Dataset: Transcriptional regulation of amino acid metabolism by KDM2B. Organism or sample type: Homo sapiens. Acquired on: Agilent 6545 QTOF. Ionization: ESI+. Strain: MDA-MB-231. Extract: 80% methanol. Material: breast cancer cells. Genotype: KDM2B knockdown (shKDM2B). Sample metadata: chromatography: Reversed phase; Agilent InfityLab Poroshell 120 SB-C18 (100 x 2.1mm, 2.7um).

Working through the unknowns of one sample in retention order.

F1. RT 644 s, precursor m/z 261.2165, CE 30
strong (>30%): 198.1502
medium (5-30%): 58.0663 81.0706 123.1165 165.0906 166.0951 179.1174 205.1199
Formula candidates: C13H29N2O3+ (score 0.33, explains 40%). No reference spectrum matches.

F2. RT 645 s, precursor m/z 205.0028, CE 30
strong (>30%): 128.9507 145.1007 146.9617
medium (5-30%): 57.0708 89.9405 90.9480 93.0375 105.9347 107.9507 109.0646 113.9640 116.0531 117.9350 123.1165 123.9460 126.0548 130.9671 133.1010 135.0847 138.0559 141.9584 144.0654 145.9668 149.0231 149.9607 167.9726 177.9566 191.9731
Reads as inorganic or metal-containing ion. Estimated probability 0.80.

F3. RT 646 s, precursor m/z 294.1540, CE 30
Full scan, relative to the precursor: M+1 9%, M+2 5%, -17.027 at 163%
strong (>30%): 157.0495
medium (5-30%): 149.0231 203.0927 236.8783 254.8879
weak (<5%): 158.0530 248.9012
Likely Triethyl citrate, CCOC(=O)CC(O)(CC(=O)OCC)C(=O)OCC (C12H20O7, [M+NH4]+). Likely class: Carboxylic acids and derivatives. Estimated probability 0.85.
Structure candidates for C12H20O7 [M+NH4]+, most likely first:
- Triethyl citrate, CCOC(=O)CC(O)(CC(=O)OCC)C(=O)OCC (85%)
- none of these (15%)
Assigned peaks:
- 149.0231 C8H5O3+
- 157.0495 C7H9O4+
- 203.0927 C9H15O5+ loss of C3H9NO2

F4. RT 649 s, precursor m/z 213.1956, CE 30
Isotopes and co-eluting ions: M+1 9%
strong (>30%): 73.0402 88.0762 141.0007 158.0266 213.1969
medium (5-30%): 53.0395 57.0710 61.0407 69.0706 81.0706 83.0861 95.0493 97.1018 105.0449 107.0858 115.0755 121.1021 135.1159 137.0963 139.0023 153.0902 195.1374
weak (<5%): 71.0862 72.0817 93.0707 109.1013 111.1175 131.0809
C12H25N2O+; most likely C12H24N2O as [M+H]+. No structure assigned. Estimated probability 0.79.
Structure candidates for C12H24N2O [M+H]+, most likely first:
- CCCCCCCCC=CCNC(N)=O (in silico) (11%)
- 5-nonyl-4,5-dihydro-1,3-oxazol-2-amine, CCCCCCCCCC1CN=C(N)O1 (3%)
- none of these (86%)
Assigned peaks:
- 53.0395 C4H5+
- 57.0710 C4H9+
- 69.0706 C5H9+
- 71.0862 C5H11+
- 72.0817 C4H10N+
- 73.0402 C2H5N2O+
- 81.0706 C6H9+
- 83.0861 C6H11+
- 88.0762 C4H10NO+
- 93.0707 C7H9+
- 95.0493 C6H7O+
- 97.1018 C7H13+
- 107.0858 C8H11+
- 109.1013 C8H13+
- 111.1175 C8H15+
- 121.1021 C9H13+ loss of C3H12N2O
- 213.1969 C12H25N2O+ precursor

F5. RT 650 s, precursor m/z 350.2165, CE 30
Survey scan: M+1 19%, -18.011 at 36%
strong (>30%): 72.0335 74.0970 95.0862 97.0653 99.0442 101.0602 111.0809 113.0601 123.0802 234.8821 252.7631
Best ion formula, uncertain: C16H32NO7+. Estimated probability 0.51.
Assigned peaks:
- 74.0970 C4H12N+
- 95.0862 C7H11+
- 97.0653 C6H9O+
- 99.0442 C5H7O2+
- 101.0602 C5H9O2+
- 111.0809 C7H11O+
- 113.0601 C6H9O2+
- 123.0802 C8H11O+

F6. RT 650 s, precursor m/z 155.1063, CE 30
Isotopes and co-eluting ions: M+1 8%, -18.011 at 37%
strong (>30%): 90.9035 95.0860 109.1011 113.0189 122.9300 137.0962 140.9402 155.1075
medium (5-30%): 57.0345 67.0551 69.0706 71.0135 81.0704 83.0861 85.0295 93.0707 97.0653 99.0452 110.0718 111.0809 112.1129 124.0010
C9H15O2+; most likely C9H14O2 as [M+H]+. No structure assigned. Estimated probability 0.88.
Assigned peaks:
- 57.0345 C3H5O+ loss of C6H10O
- 67.0551 C5H7+ loss of C4H8O2
- 69.0706 C5H9+ loss of C4H6O2
- 71.0135 C3H3O2+ loss of C6H12
- 81.0704 C6H9+ loss of C3H6O2
- 83.0861 C6H11+ loss of C3H4O2
- 85.0295 C4H5O2+ loss of C5H10
- 93.0707 C7H9+ loss of C2H6O2
- 95.0860 C7H11+ loss of C2H4O2
- 97.0653 C6H9O+ loss of C3H6O
- 99.0452 C5H7O2+ loss of C4H8
- 109.1011 C8H13+ loss of CH2O2
- 111.0809 C7H11O+ loss of C2H4O
- 137.0962 C9H13O+ loss of H2O
- 155.1075 C9H15O2+ precursor

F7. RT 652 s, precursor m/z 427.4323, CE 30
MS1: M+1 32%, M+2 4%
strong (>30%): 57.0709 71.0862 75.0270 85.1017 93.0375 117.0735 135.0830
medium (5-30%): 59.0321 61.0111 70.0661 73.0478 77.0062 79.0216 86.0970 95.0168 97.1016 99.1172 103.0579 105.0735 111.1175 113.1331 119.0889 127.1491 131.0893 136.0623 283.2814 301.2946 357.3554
Low-mass fragments fit 136.0623 C5H6N5+, 113.1331 C8H17+, 111.1175 C8H15+, 99.1172 C7H15+, 97.1016 C7H13+, 86.0970 C5H12N+, 85.1017 C6H13+, 71.0862 C5H11+. Formula: undetermined. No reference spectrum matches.

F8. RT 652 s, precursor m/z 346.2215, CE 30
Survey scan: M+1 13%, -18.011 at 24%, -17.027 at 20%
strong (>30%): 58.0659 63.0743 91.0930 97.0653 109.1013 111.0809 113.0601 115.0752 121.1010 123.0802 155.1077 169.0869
Best ion formula, uncertain: C17H32NO6+. Estimated probability 0.80.
Assigned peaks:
- 58.0659 C3H8N+
- 97.0653 C6H9O+
- 109.1013 C8H13+
- 111.0809 C7H11O+
- 113.0601 C6H9O2+
- 115.0752 C6H11O2+
- 121.1010 C9H13+
- 123.0802 C8H11O+
- 155.1077 C9H15O2+
- 169.0869 C9H13O3+

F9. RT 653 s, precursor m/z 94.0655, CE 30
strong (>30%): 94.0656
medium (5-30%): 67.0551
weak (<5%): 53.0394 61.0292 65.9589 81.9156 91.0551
Best ion formula, uncertain: C6H8N+.

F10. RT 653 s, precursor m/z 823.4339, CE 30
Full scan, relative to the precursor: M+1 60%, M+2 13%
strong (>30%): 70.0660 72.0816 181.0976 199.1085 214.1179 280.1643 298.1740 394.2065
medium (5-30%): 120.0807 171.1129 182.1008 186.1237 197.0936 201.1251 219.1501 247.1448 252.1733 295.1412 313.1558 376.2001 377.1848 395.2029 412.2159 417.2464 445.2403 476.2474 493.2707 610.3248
Best ion formula, uncertain: C41H59N8O10+. This spectrum alone may not be enough to confirm it. Estimated probability 0.57.
Assigned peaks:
- 70.0660 C4H8N+
- 72.0816 C4H10N+
- 120.0807 C8H10N+
- 171.1129 C8H15N2O2+
- 181.0976 C9H13N2O2+
- 186.1237 C8H16N3O2+
- 197.0936 C9H13N2O3+
- 199.1085 C9H15N2O3+
- 201.1251 C9H17N2O3+
- 214.1179 C7H14N6O2+•
- 219.1501 C13H19N2O+
- 247.1448 C14H19N2O2+
- 295.1412 C13H19N4O4+
- 298.1740 C9H24N5O6+
- 313.1558 C18H21N2O3+
- 376.2001 C18H26N5O4+
- 377.1848 C19H21N8O+
- 394.2065 C13H28N7O7+
- 476.2474 C18H34N7O8+
- 493.2707 C29H37N2O5+
- 610.3248 C32H44N5O7+

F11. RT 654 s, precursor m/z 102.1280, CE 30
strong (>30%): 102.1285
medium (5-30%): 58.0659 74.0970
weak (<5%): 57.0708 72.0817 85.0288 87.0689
Likely Triethylamine, CCN(CC)CC (C6H15N, [M+H]+). Likely class: Organonitrogen compounds. Estimated probability 0.77.
Structure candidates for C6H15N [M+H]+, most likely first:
- Triethylamine, CCN(CC)CC (77%)
- none of these (23%)
Assigned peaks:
- 57.0708 C4H9+ loss of C2H7N
- 58.0659 C3H8N+ loss of C3H8
- 72.0817 C4H10N+ loss of C2H6
- 74.0970 C4H12N+ loss of C2H4
- 102.1285 C6H16N+ precursor

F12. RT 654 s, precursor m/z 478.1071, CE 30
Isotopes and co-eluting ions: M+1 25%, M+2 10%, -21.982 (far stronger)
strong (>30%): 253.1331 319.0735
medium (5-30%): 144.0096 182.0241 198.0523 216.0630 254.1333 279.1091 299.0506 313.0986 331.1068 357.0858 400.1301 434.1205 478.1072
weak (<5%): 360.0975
The ion is C19H25N3NaO6S2+.

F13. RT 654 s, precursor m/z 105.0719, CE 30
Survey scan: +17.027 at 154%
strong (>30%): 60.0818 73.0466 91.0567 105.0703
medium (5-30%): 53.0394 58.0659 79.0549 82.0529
Neutral losses: CH4O to 73.0466. Low-mass fragments fit 79.0549 C6H7+. Formula: undetermined. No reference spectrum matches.

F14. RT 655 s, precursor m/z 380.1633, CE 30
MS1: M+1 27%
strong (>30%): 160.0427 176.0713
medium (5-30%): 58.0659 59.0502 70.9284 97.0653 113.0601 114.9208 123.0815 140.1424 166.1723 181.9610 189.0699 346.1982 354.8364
Low-mass fragments fit 113.0601 C6H9O2+, 97.0653 C6H9O+. Formula: undetermined. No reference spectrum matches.

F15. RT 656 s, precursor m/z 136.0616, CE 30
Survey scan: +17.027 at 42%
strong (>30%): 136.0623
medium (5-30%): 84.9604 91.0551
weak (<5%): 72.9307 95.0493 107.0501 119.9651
Best ion formula, uncertain: C5H6N5+.

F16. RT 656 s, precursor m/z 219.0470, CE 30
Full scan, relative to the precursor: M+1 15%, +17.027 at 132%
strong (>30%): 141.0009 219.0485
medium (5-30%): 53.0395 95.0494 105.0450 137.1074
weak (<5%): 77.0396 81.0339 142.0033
Likely Diphenylsulfone, O=S(=O)(c1ccccc1)c1ccccc1 (C12H10O2S, [M+H]+). Likely class: Benzene and substituted derivatives. Estimated probability 0.88.
Structure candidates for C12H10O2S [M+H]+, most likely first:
- Diphenylsulfone, O=S(=O)(c1ccccc1)c1ccccc1 (88%)
- none of these (12%)
Assigned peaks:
- 53.0395 C4H5+
- 77.0396 C6H5+ phenyl
- 95.0494 C6H7O+
- 141.0009 C6H5O2S+ from *S(=O)(=O)c1ccccc1
- 219.0485 C12H11O2S+ precursor

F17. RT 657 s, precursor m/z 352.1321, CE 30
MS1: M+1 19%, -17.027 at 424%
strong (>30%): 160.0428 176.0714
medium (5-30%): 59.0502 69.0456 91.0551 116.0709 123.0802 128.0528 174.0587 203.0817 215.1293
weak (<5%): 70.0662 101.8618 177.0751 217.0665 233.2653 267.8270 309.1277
[M+NH4]+ of C16H18N2O4S; a weak lead is Penicillin G, CC1(C)SC2C(NC(=O)Cc3ccccc3)C(=O)N2C1C(=O)O or something close to it. This ion alone may not settle the call. Estimated probability 0.53.
Assigned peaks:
- 59.0502 C3H7O+
- 69.0456 C3H5N2+
- 70.0662 C4H8N+
- 91.0551 C7H7+
- 116.0709 C5H10NO2+
- 123.0802 C8H11O+
- 128.0528 C6H10NS+
- 160.0428 C6H10NO2S+
- 174.0587 C7H12NO2S+
- 176.0714 C10H10NO2+
- 203.0817 C11H11N2O2+
- 215.1293 C11H19O4+
- 309.1277 C15H21N2O3S+ loss of HNCO

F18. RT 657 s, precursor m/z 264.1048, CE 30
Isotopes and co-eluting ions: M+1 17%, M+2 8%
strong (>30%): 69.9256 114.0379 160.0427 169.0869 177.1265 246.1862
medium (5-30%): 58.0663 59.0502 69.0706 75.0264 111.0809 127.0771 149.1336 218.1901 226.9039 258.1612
Low-mass fragments fit 111.0809 C7H11O+, 69.0706 C5H9+. Formula: undetermined. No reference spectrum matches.

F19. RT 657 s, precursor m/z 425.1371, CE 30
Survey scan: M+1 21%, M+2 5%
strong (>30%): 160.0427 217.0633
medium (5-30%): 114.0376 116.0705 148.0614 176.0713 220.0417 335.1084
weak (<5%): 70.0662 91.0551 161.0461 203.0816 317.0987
Best ion formula, uncertain: C19H25N2O7S+. This spectrum alone may not be enough to confirm it. Estimated probability 0.75.
Structure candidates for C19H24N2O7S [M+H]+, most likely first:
- Furbucillin, CC(C)CC(OC(=O)c1ccco1)C(=O)NC1C(=O)N2C1SC(C)(C)C2C(=O)O (48%)
- none of these (52%)
Assigned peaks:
- 70.0662 C4H8N+
- 114.0376 C5H8NS+
- 116.0705 C5H10NO2+
- 148.0614 C5H10NO4+
- 160.0427 C6H10NO2S+
- 176.0713 C10H10NO2+
